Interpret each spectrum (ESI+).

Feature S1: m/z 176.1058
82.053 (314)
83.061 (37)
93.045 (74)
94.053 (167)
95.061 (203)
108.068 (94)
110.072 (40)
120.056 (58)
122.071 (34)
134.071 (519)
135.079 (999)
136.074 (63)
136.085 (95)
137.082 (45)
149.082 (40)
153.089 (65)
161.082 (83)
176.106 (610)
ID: By mass alone: 134.071 C7H8N3+, 120.056 C6H6N3+. Eluted at 10.4 min.

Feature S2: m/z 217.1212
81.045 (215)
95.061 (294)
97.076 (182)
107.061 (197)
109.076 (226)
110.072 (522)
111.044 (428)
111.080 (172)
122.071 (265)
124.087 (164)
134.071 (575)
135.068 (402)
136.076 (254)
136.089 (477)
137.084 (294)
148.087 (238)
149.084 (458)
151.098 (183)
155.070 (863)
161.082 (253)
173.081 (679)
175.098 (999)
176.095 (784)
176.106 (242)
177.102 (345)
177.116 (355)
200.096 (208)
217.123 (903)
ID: Losses from the precursor: NH3 to 200.096. By mass alone: 148.087 C8H10N3+, 134.071 C7H8N3+, 124.087 C6H10N3+, 122.071 C6H8N3+, 109.076 C6H9N2+, 97.076 C5H9N2+, 95.061 C5H7N2+, 81.045 C4H5N2+. Eluted at 10.6 min.

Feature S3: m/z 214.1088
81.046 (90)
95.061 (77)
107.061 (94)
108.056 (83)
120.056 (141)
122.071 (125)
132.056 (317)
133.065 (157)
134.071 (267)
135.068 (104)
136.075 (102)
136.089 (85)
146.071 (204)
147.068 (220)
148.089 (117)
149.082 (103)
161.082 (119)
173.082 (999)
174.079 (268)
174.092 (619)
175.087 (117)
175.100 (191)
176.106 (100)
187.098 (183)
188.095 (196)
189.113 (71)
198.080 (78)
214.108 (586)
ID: The ion is C11H12N5+. A better scan would help confirm this. Eluted at 10.6 min.
Annotated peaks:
- 214.108: C11H12N5+ precursor
- 187.098: C10H11N4+ loss of HCN
- 174.079: C8H8N5+ loss of C3H4
- 173.082: C9H9N4+ loss of C2H3N
- 161.082: C8H9N4+ loss of C3H3N
- 149.082: C7H9N4+ loss of C4H3N
- 146.071: C8H8N3+ loss of C3H4N2
- 136.075: C6H8N4+•
- 134.071: C7H8N3+ loss of C4H4N2
- 132.056: C7H6N3+ loss of C4H6N2
- 122.071: C6H8N3+ loss of C5H4N2
- 120.056: C6H6N3+ loss of C5H6N2
- 108.056: C5H6N3+
- 107.061: C6H7N2+
- 95.061: C5H7N2+

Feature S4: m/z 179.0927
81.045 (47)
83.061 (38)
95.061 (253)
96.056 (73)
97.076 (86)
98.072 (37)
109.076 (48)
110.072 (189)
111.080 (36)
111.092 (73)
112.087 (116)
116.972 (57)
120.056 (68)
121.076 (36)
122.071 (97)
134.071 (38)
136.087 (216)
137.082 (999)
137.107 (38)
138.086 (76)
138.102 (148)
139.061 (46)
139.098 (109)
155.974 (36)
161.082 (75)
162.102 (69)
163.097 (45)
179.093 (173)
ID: Likely formula C8H10N4O ([M+H]+, ion C8H11N4O+). Eluted at 10.6 min.
Annotated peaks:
- 179.093: C8H11N4O+ precursor
- 161.082: C8H9N4+ loss of H2O
- 139.061: C5H7N4O+ loss of C3H4
- 137.082: C6H9N4+ loss of C2H2O
- 136.087: C7H10N3+ loss of HNCO
- 122.071: C6H8N3+ loss of C2H3NO
- 120.056: C6H6N3+ loss of C2H5NO
- 112.087: C5H10N3+ loss of C3HNO
- 111.092: C6H11N2+ loss of C2N2O
- 110.072: C5H8N3+ loss of C3H3NO
- 109.076: C6H9N2+ loss of C2H2N2O
- 97.076: C5H9N2+ loss of C3H2N2O
- 96.056: C4H6N3+ loss of C4H5NO
- 95.061: C5H7N2+ loss of C3H4N2O
- 81.045: C4H5N2+ loss of C4H6N2O

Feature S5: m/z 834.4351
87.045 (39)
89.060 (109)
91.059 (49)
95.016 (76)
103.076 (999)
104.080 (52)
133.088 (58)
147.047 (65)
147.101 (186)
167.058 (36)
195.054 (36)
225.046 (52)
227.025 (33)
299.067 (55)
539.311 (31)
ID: By mass alone: 103.076 C5H11O2+, 89.060 C4H9O2+. Eluted at 10.7 min.

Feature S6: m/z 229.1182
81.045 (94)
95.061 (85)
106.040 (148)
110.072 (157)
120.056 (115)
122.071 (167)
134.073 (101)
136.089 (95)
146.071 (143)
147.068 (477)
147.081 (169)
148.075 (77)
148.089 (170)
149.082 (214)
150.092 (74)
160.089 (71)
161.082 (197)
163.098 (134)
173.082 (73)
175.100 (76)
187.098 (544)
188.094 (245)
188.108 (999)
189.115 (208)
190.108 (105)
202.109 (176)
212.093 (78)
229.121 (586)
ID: Tentative composition C11H13N6+. Eluted at 10.7 min.
Annotated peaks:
- 229.121: C11H13N6+ precursor
- 212.093: C11H10N5+ loss of NH3
- 202.109: C10H12N5+ loss of HCN
- 189.115: C10H13N4+ loss of CN2
- 188.094: C9H10N5+ loss of C2H3N
- 187.098: C10H11N4+ loss of CH2N2
- 173.082: C9H9N4+ loss of C2H4N2
- 163.098: C8H11N4+ loss of C3H2N2
- 161.082: C8H9N4+ loss of C3H4N2
- 149.082: C7H9N4+ loss of C4H4N2
- 146.071: C8H8N3+ loss of C3H5N3
- 122.071: C6H8N3+
- 120.056: C6H6N3+
- 110.072: C5H8N3+
- 106.040: C5H4N3+
- 95.061: C5H7N2+
- 81.045: C4H5N2+

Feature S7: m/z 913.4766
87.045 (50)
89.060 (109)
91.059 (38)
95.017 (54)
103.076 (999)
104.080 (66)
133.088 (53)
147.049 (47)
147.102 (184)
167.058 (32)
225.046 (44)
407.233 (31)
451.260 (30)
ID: By mass alone: 103.076 C5H11O2+, 89.060 C4H9O2+. Eluted at 10.7 min.

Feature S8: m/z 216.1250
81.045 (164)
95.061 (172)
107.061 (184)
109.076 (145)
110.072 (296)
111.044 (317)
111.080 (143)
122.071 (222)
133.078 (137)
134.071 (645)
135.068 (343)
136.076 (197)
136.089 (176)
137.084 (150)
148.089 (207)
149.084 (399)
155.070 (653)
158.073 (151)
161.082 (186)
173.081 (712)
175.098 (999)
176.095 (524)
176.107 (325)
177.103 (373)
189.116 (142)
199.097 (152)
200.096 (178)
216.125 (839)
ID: Tentative composition C11H14N5+. Another ion of the same compound would help confirm this. Eluted at 10.7 min.

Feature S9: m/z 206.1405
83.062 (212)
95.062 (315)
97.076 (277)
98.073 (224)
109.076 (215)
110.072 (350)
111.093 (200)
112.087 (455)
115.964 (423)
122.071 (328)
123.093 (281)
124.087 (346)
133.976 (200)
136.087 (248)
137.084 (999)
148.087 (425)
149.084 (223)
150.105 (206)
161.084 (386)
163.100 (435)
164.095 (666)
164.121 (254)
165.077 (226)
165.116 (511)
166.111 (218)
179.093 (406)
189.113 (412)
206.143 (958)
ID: Losses from the precursor: C2H7N to 161.084. By mass alone: 148.087 C8H10N3+, 136.087 C7H10N3+, 124.087 C6H10N3+, 122.071 C6H8N3+, 109.076 C6H9N2+, 97.076 C5H9N2+. Eluted at 10.7 min.

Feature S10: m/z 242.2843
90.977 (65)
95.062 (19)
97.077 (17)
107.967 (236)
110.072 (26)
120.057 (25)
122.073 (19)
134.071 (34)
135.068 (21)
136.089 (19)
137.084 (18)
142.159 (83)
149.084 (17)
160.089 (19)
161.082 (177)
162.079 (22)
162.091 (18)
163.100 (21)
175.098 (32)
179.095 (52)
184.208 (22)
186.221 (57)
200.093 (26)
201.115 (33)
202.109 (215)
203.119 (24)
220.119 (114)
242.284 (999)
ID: Tentative composition C16H36N+. Eluted at 10.8 min.

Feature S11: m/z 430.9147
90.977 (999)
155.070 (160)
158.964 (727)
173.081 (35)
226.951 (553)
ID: Probably not a sample metabolite as such: salt cluster ion, C6H6O12Na7+. Eluted at 10.8 min.

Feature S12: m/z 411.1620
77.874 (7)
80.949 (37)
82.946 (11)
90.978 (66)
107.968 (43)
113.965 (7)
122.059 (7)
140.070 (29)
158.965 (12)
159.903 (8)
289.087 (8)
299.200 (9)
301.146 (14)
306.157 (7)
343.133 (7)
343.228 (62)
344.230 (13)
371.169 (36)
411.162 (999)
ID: Tentative composition C18H28NaO9+. Another ion of the same compound would help confirm this. Eluted at 10.8 min.

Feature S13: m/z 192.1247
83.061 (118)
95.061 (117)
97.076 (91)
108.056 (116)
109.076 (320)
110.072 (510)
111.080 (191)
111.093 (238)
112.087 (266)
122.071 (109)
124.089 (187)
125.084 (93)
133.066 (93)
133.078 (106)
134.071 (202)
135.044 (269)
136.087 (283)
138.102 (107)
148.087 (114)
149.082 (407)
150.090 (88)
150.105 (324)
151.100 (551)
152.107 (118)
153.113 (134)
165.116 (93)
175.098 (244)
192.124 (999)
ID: The ion is C9H14N5+. Eluted at 10.8 min.
Annotated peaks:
- 192.124: C9H14N5+ precursor
- 175.098: C9H11N4+ loss of NH3
- 153.113: C7H13N4+ loss of C2HN
- 152.107: C7H12N4+•
- 150.090: C7H10N4+•
- 149.082: C7H9N4+ loss of C2H5N
- 148.087: C8H10N3+ loss of CH4N2
- 138.102: C7H12N3+ loss of C2H2N2
- 136.087: C7H10N3+ loss of C2H4N2
- 134.071: C7H8N3+ loss of C2H6N2
- 122.071: C6H8N3+ loss of C3H6N2
- 112.087: C5H10N3+ loss of C4H4N2
- 110.072: C5H8N3+ loss of C4H6N2
- 109.076: C6H9N2+ loss of C3H5N3
- 108.056: C5H6N3+ loss of C4H8N2
- 97.076: C5H9N2+ loss of C4H5N3
- 95.061: C5H7N2+ loss of C4H7N3
- 83.061: C4H7N2+

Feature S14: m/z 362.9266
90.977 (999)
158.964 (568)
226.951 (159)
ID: Probably not a sample metabolite as such: salt cluster ion, C5H5O10Na6+. Eluted at 10.8 min.

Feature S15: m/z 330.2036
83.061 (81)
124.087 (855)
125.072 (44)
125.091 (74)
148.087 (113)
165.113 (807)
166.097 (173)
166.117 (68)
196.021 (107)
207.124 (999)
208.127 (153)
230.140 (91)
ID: By mass alone: 166.097 C8H12N3O+, 124.087 C6H10N3+, 83.061 C4H7N2+. Eluted at 10.8 min.

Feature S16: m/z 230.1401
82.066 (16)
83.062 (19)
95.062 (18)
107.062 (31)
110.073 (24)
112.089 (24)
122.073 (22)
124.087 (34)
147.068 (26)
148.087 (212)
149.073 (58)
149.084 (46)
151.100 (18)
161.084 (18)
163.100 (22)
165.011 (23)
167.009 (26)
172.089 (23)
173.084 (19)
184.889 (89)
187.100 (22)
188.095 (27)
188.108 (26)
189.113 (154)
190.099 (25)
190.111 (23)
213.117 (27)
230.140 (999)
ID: The ion is C12H16N5+. A better scan would help confirm this. Eluted at 10.8 min.

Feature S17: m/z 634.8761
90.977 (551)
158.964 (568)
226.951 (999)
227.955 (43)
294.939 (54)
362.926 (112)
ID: Reads as inorganic or metal-containing ion. Eluted at 10.8 min.

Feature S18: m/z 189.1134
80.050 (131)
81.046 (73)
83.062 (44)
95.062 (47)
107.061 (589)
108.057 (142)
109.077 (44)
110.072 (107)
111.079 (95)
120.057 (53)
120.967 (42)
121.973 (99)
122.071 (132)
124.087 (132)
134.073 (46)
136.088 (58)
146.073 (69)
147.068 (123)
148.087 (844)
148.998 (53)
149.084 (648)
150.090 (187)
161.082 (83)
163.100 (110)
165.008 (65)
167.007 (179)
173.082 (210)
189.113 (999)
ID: Tentative composition C10H13N4+. Eluted at 10.9 min.
Annotated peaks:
- 189.113: C10H13N4+ precursor
- 173.082: C9H9N4+ loss of CH4
- 161.082: C8H9N4+ loss of C2H4
- 148.087: C8H10N3+ loss of C2H3N
- 124.087: C6H10N3+ loss of C4H3N
- 122.071: C6H8N3+ loss of C4H5N
- 110.072: C5H8N3+ loss of C5H5N
- 107.061: C6H7N2+ loss of C4H6N2
- 83.062: C4H7N2+
- 80.050: C5H6N+

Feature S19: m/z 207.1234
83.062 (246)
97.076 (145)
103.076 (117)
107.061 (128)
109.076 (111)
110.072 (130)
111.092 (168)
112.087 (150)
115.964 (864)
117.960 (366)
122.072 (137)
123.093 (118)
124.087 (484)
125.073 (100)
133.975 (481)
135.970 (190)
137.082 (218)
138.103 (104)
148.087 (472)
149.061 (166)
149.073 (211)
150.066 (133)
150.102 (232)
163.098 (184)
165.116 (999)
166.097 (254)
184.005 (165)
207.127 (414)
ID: Tentative composition C10H15N4O+. Eluted at 10.9 min.

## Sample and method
Organism: Homo sapiens
Acquired on: Q Exactive
Study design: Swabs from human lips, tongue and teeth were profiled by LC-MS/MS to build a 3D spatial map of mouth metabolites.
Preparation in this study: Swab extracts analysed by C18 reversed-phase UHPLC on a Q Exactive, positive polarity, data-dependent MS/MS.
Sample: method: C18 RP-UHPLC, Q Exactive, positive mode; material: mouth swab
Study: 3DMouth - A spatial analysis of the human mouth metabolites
